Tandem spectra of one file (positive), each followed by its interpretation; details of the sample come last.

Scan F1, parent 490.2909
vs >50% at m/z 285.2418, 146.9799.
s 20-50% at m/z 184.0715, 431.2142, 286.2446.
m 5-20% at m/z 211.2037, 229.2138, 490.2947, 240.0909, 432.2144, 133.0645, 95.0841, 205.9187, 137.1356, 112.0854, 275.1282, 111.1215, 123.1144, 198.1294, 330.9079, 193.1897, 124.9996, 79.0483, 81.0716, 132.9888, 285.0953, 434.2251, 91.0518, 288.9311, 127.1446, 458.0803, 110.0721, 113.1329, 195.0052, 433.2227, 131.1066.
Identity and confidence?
A weak lead: LPC 14:0, C22H46NO7P, [M+Na]+. RT 6.0 min.

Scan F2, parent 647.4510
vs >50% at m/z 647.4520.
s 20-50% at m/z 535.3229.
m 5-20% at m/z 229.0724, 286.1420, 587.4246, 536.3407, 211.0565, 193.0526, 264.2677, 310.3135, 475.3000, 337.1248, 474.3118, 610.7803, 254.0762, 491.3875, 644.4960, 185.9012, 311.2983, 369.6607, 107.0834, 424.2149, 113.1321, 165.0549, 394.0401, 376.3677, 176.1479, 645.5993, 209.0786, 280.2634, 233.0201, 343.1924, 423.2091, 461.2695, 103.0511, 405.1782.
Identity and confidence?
Ion formula probably C36H64NaO8+. Another ion of the same compound would help confirm this. RT 11.0 min.

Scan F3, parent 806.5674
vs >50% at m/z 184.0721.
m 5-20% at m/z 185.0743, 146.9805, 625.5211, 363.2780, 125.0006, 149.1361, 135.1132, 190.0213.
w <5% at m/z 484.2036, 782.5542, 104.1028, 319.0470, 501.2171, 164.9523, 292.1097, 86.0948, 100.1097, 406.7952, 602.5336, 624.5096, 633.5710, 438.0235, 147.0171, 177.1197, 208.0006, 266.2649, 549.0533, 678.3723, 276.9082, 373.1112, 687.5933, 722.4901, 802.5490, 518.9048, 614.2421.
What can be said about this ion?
C46H81NO8P+; most likely C46H80NO8P as [M+H]+. No structure assigned. Class: Glycerophospholipids. RT 7.9 min.
Annotated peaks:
- 125.0006 C2H6O4P+
- 208.0006 C5H7NO6P+
- 292.1097 C15H19NO3P+
- 687.5933 C44H79O5+
- 722.4901 C44H69NO5P+

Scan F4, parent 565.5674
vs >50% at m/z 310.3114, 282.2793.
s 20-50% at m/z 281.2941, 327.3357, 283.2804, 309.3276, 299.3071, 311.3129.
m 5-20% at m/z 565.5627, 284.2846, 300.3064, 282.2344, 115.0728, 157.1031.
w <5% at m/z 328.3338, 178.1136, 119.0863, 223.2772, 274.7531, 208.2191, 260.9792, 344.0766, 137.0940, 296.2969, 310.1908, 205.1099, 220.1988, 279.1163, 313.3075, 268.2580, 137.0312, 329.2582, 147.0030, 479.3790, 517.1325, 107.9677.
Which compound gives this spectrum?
[M+H]+ of C36H72N2O2; probably N-[2-(hexadecanoylamino)ethyl]octadecanamide, CCCCCCCCCCCCCCCCCC(=O)NCCNC(=O)CCCCCCCCCCCCCCC or a near isomer. RT 10.7 min.
Structure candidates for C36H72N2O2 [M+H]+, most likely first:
- 0.71 N-[2-(hexadecanoylamino)ethyl]octadecanamide, CCCCCCCCCCCCCCCCCC(=O)NCCNC(=O)CCCCCCCCCCCCCCC
- 0.29 other
Annotated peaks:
- 119.0863 C9H11+
- 281.2941 C18H37N2+
- 282.2793 C18H36NO+
- 309.3276 C20H41N2+
- 310.3114 C20H40NO+
- 327.3357 C20H43N2O+
- 565.5627 C36H73N2O2+ precursor

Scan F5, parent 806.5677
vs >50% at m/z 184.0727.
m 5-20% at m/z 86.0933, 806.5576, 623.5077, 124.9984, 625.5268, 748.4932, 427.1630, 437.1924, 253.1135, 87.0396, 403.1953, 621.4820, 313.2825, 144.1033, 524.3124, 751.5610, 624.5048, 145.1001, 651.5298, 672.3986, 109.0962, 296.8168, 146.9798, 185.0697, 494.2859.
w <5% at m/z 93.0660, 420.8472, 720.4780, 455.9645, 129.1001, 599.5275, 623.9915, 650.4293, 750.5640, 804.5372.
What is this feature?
Probably PC 38:6, C46H80NO8P, as [M+H]+. RT 7.8 min.
Annotated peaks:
- 145.1001 C11H13+
- 494.2859 C23H45NO8P+
- 524.3124 C28H47NO6P+
- 621.4820 C34H70O7P+
- 748.4932 C42H71NO8P+
- 751.5610 C44H80O7P+

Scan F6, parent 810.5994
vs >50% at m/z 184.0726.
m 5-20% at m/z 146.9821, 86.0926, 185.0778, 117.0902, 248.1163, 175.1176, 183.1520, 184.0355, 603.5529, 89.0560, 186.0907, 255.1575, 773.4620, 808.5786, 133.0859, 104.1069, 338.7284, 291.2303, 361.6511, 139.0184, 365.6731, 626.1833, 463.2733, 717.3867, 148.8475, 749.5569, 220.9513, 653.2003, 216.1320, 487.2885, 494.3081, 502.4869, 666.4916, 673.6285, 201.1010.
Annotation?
Probably PC 38:4, C46H84NO8P, as [M+H]+. RT 7.2 min.
Annotated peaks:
- 104.1069 C5H14NO+
- 117.0902 C6H13O2+
- 186.0907 C12H12NO+
- 255.1575 C14H23O4+
- 291.2303 C19H31O2+

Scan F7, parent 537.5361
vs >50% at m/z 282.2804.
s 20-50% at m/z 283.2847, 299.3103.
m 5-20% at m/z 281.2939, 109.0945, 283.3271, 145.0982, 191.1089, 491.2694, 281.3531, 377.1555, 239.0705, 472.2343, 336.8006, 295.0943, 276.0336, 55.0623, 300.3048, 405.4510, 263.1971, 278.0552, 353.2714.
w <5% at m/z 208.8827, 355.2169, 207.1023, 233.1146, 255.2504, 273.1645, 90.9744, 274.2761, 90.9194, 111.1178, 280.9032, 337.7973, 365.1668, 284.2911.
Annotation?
C34H69N2O2+; most likely C34H68N2O2 as [M+H]+. No structure assigned. RT 10.5 min.
Structure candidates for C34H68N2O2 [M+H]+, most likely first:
- 0.38 N-[2-(hexadecanoylamino)ethyl]hexadecanamide, CCCCCCCCCCCCCCCC(=O)NCCNC(=O)CCCCCCCCCCCCCCC
- 0.03 2-hexyl-N-[2-(2-hexyldecanoylamino)ethyl]decanamide, CCCCCCCCC(CCCCCC)C(=O)NCCNC(=O)C(CCCCCC)CCCCCCCC
- 0.59 other
Annotated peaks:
- 281.2939 C18H37N2+
- 282.2804 C18H36NO+

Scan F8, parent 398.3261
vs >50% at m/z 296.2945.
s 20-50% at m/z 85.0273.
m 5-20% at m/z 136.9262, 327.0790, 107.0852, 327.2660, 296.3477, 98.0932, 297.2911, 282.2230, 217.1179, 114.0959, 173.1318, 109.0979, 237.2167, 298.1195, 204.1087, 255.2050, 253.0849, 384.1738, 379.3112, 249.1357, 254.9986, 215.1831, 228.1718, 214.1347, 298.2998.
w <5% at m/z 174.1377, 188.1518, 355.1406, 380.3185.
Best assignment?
Ion formula probably C23H44NO4+. RT 6.9 min.
Annotated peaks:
- 85.0273 C4H5O2+
- 107.0852 C8H11+
- 173.1318 C13H17+
- 296.2945 C19H38NO+
- 327.2660 C23H35O+

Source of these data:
Organism or sample type: Homo sapiens
Instrument: maXis
Study design: Sputum samples were collected from a single non-cystic fibrosis patient at several time points. The design is a longitudinal series with three injections per time point, plus blanks.
Clinical group: non-cystic fibrosis
Material: sputum
Method: maXis
Time: day -65
Data set: Rapid Response non-CF1
MassIVE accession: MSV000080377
